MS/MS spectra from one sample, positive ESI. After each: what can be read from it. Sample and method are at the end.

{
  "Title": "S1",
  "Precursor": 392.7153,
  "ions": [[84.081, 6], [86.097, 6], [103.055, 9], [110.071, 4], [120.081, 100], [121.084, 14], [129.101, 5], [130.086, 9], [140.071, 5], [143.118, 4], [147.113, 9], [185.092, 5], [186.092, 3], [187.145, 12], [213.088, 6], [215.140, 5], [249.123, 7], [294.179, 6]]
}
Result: Low-mass fragments fit 147.113 C6H15N2O2+, 140.071 C7H10NO2+, 120.081 C8H10N+, 103.055 C8H7+, 86.097 C5H12N+, 84.081 C5H10N+. Observed at 3.6 min.

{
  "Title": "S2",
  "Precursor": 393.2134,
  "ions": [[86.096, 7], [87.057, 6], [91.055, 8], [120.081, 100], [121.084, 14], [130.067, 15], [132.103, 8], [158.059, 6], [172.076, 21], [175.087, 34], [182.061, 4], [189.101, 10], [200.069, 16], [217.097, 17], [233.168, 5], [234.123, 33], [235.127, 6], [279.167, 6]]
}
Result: [M+H]+ of C19H28N4O5; a weak lead is Asn-Phe-Leu, CC(C)CC(NC(=O)C(Cc1ccccc1)NC(=O)C(N)CC(N)=O)C(=O)O or something close to it. Likely class: Polypeptides. Observed at 3.5 min.
Fragment ions: 86.096 C5H12N+; 91.055 C7H7+; 120.081 C8H10N+; 172.076 C11H10NO+; 175.087 C10H11N2O+; 182.061 C12H8NO+; 217.097 C12H13N2O2+; 234.123 C12H16N3O2+; 279.167 C10H23N4O5+
Candidates for C19H28N4O5 [M+H]+, with the chance of each: Asn-Phe-Leu, CC(C)CC(NC(=O)C(Cc1ccccc1)NC(=O)C(N)CC(N)=O)C(=O)O (32%); Asn-Phe-Ile, CCC(C)C(NC(=O)C(Cc1ccccc1)NC(=O)C(N)CC(N)=O)C(=O)O (9%); something else (59%)

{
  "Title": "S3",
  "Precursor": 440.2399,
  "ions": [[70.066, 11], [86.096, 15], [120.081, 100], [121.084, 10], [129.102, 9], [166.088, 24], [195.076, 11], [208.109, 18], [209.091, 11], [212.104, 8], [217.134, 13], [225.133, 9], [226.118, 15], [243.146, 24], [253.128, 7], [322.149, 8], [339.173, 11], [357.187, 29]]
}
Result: Low-mass fragments fit 120.081 C8H10N+, 70.066 C4H8N+. Observed at 3.9 min.

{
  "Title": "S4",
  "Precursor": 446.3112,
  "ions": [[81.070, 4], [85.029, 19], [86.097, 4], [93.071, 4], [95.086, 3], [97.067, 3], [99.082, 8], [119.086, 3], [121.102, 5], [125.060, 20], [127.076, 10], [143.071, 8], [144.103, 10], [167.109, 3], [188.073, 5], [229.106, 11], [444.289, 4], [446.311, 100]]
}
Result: Likely formula C23H43NO7 ([M+H]+, ion C23H44NO7+). Likely class: Fatty Acyls. Observed at 3.9 min.
Fragment ions: 81.070 C6H9+; 85.029 C4H5O2+; 86.097 C5H12N+; 95.086 C7H11+; 119.086 C9H11+; 121.102 C9H13+; 125.060 C7H9O2+; 127.076 C7H11O2+; 143.071 C7H11O3+; 144.103 C7H14NO2+; 446.311 C23H44NO7+ precursor

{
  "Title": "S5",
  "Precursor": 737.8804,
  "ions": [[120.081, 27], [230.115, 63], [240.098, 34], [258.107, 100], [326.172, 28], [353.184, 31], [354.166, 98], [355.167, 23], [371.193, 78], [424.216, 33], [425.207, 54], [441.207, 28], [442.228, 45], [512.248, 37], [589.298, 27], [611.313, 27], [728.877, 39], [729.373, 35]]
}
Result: Low-mass fragments fit 120.081 C8H10N+. Observed at 3.4 min.

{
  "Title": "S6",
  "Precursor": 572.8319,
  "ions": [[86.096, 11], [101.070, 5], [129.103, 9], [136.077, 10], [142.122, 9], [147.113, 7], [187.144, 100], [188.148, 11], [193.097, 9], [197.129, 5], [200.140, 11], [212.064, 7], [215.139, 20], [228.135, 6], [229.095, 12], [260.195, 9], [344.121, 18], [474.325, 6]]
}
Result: Low-mass fragments fit 147.113 C6H15N2O2+, 86.096 C5H12N+. Observed at 3.6 min.

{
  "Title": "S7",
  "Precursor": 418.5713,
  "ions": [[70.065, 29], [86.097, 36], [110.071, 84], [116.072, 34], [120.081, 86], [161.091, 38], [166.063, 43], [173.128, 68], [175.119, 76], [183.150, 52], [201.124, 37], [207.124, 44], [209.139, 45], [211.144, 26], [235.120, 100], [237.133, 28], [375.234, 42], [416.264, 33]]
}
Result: Low-mass fragments fit 173.128 C8H17N2O2+, 120.081 C8H10N+, 110.071 C5H8N3+, 86.097 C5H12N+, 70.065 C4H8N+. Observed at 3.7 min.

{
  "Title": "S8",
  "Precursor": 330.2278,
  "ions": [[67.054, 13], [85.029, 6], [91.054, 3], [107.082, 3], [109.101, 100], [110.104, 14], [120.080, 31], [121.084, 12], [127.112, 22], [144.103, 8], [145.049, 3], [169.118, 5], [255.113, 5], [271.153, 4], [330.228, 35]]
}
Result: Ion formula C17H32NO5+; adduct and structure open. Likely class: Fatty Acyls. A better scan would help confirm this. Observed at 4.0 min.
Fragment ions: 67.054 C5H7+; 85.029 C4H5O2+; 109.101 C8H13+; 127.112 C8H15O+; 144.103 C7H14NO2+; 330.228 C17H32NO5+ precursor

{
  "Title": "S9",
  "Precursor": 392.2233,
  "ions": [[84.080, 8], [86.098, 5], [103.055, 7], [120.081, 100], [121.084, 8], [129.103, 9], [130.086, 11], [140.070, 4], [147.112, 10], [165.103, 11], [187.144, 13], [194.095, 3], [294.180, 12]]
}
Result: Low-mass fragments fit 165.103 C9H13N2O+, 129.103 C6H13N2O+, 120.081 C8H10N+, 103.055 C8H7+, 84.080 C5H10N+. Observed at 3.5 min.

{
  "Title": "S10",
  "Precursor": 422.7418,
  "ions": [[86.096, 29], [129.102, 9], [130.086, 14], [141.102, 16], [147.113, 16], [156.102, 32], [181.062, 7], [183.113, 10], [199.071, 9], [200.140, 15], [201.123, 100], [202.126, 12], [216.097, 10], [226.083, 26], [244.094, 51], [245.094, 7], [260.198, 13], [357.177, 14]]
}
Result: Low-mass fragments fit 156.102 C8H14NO2+, 147.113 C6H15N2O2+, 130.086 C6H12NO2+, 129.102 C6H13N2O+, 86.096 C5H12N+. Observed at 3.5 min.

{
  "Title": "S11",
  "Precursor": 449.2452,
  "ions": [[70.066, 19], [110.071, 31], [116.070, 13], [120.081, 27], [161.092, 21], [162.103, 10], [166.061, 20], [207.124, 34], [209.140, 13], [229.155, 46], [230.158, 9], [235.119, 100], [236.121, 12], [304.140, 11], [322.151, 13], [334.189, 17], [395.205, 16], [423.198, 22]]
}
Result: Reads as magnesium adduct ion (MgC17H37N4O8+). Observed at 3.8 min.

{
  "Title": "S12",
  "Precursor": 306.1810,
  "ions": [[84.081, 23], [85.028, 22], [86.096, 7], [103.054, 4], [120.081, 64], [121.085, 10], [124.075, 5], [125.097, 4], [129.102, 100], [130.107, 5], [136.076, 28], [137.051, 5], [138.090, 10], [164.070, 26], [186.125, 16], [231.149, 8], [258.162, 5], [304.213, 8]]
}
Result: Formula candidates: C16H24N3O3+ (67% of fragment height). If C16H24N3O3+: fragments: 231.149 C14H19N2O+, 164.070 C9H10NO2+, 136.076 C8H10NO+, 129.102 C6H13N2O+, 125.097 C8H13O+, 124.075 C7H10NO+, 120.081 C8H10N+, 103.054 C8H7+, 86.096 C5H12N+, 85.028 C4H5O2+, 84.081 C5H10N+. Observed at 3.6 min.

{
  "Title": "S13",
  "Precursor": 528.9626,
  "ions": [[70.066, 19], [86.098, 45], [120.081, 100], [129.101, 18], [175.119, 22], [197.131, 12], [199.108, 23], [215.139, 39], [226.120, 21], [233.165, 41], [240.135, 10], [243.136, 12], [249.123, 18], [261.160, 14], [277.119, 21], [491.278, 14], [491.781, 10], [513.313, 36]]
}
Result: Low-mass fragments fit 120.081 C8H10N+. Observed at 3.5 min.

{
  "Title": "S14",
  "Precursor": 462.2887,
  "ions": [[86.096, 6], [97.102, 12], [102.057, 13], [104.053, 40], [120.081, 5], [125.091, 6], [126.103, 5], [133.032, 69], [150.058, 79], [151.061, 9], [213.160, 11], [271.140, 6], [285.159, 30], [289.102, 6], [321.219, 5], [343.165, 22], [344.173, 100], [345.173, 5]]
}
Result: Low-mass fragments fit 126.103 C6H12N3+, 120.081 C8H10N+, 86.096 C5H12N+. Observed at 4.0 min.

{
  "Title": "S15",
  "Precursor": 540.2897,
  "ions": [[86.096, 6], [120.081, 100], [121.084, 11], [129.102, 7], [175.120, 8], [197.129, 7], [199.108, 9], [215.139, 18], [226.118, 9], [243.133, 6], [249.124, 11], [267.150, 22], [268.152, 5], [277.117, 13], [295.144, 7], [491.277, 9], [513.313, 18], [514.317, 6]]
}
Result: Low-mass fragments fit 120.081 C8H10N+, 86.096 C5H12N+. Observed at 3.6 min.

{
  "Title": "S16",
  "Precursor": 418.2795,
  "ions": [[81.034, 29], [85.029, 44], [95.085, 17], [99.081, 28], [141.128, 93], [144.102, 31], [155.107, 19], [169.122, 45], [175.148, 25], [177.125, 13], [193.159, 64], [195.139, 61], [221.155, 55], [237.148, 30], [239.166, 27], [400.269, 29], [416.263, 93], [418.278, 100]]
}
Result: Likely formula C21H39NO7 ([M+H]+, ion C21H40NO7+). Likely class: Fatty Acyls. Observed at 3.8 min.
Fragment ions: 81.034 C5H5O+; 85.029 C4H5O2+; 95.085 C7H11+; 99.081 C6H11O+; 141.128 C9H17O+; 144.102 C7H14NO2+; 155.107 C9H15O2+; 169.122 C10H17O2+; 175.148 C13H19+; 193.159 C13H21O+; 195.139 C12H19O2+; 221.155 C14H21O2+; 400.269 C21H38NO6+; 418.278 C21H40NO7+ precursor

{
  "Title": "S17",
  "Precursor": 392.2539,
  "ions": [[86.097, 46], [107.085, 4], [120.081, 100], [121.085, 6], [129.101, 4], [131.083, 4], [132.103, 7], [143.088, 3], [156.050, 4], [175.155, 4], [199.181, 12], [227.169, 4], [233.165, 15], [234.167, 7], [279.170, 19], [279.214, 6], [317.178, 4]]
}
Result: [M+H]+ of C21H33N3O4; a weak lead is Phe-Leu-Ile, CCC(C)C(NC(=O)C(CC(C)C)NC(=O)C(N)Cc1ccccc1)C(=O)O or something close to it. Likely class: Polypeptides. Observed at 3.8 min.
Fragment ions: 86.097 C5H12N+; 120.081 C8H10N+; 131.083 C5H11N2O2+; 132.103 C6H14NO2+; 199.181 C11H23N2O+; 233.165 C14H21N2O+; 279.170 C15H23N2O3+

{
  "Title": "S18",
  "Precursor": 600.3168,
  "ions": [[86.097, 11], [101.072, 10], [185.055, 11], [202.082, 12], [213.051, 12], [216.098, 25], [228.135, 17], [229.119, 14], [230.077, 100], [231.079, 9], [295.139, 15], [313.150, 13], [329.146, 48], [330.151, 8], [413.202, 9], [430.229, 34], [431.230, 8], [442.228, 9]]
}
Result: Low-mass fragments fit 101.072 C4H9N2O+, 86.097 C5H12N+. Observed at 3.7 min.

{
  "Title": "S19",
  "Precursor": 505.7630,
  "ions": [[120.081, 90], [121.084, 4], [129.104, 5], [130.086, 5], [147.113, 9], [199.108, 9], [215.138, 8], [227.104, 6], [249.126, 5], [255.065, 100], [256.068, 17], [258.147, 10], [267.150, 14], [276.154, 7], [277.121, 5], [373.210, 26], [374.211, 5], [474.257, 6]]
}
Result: Low-mass fragments fit 147.113 C6H15N2O2+, 120.081 C8H10N+. Observed at 3.6 min.

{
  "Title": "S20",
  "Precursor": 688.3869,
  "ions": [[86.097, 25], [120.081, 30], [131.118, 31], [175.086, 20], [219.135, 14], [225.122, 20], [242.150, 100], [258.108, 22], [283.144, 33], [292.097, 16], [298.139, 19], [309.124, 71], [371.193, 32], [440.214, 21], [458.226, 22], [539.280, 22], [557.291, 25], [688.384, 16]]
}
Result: Best ion formula, uncertain: C30H54N7O11+. Observed at 3.4 min.
Fragment ions: 86.097 C5H12N+; 120.081 C8H10N+; 131.118 C6H15N2O+; 225.122 C9H15N5O2+•; 242.150 C11H20N3O3+; 258.108 C8H14N6O4+•; 283.144 C17H19N2O2+; 292.097 C18H14NO3+; 298.139 C13H20N3O5+; 309.124 C18H17N2O3+; 458.226 C19H32N5O8+; 539.280 C21H41N5O11+•; 688.384 C30H54N7O11+ precursor

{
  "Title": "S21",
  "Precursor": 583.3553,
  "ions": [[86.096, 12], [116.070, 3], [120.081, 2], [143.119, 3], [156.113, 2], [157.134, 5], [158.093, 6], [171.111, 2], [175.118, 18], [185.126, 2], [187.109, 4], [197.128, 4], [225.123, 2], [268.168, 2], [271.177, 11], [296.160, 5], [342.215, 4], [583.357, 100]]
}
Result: Low-mass fragments fit 158.093 C6H12N3O2+, 157.134 C8H17N2O+, 156.113 C7H14N3O+, 143.119 C7H15N2O+, 120.081 C8H10N+, 116.070 C5H10NO2+, 86.096 C5H12N+. Observed at 3.4 min.

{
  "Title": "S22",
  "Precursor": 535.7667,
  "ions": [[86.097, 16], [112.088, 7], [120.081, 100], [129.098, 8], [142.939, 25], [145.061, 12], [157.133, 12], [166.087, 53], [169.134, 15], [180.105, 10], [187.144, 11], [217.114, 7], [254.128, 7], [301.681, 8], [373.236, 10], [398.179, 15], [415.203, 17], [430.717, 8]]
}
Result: Low-mass fragments fit 169.134 C9H17N2O+, 145.061 C5H9N2O3+, 120.081 C8H10N+, 86.097 C5H12N+. Observed at 3.8 min.

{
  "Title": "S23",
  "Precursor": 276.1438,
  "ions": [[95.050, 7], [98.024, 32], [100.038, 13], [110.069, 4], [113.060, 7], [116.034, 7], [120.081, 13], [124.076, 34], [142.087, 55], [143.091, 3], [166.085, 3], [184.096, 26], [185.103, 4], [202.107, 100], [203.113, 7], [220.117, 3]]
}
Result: Likely formula C12H21NO6 ([M+H]+, ion C12H22NO6+). Observed at 3.5 min.
Fragment ions: 95.050 C6H7O+; 98.024 C4H4NO2+; 113.060 C6H9O2+; 116.034 C4H6NO3+; 120.081 C8H10N+; 124.076 C7H10NO+; 142.087 C7H12NO2+; 184.096 C9H14NO3+
Candidates for C12H21NO6 [M+H]+, with the chance of each: CCC(=O)OCC(C)(C)C(O)C(=O)NCCC(=O)O (in silico) (20%); CCC(=O)OC(=O)CCNC(=O)C(O)C(C)(C)CO (5%); something else (75%)

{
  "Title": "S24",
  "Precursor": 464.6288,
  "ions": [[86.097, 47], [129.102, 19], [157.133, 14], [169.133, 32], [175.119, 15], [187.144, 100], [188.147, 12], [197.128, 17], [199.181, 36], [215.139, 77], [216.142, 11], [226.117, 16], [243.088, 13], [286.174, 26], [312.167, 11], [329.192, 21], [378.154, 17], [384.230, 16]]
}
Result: Low-mass fragments fit 86.097 C5H12N+. Observed at 3.7 min.

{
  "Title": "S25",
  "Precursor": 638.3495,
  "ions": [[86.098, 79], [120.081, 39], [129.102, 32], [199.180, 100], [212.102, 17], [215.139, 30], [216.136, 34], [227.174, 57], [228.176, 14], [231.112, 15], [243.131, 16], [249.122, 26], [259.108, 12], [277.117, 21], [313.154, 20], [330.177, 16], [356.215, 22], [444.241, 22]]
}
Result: Best ion formula, uncertain: C29H48N7O9+. A better scan would help confirm this. Observed at 3.7 min.
Fragment ions: 120.081 C8H10N+; 129.102 C6H13N2O+; 199.180 C11H23N2O+; 212.102 C7H12N6O2+•; 215.139 C10H19N2O3+; 231.112 C13H15N2O2+; 243.131 C6H19N4O6+; 259.108 C14H15N2O3+; 277.117 C12H15N5O3+•; 313.154 C18H21N2O3+; 356.215 C12H30N5O7+

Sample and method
Source: Acinonyx jubatus
Mass spectrometer: maXis
Health: unhealthy
Treatment: original diet (Special Beef)
Material: feces
Method: C18 positive ESI maXis
Study: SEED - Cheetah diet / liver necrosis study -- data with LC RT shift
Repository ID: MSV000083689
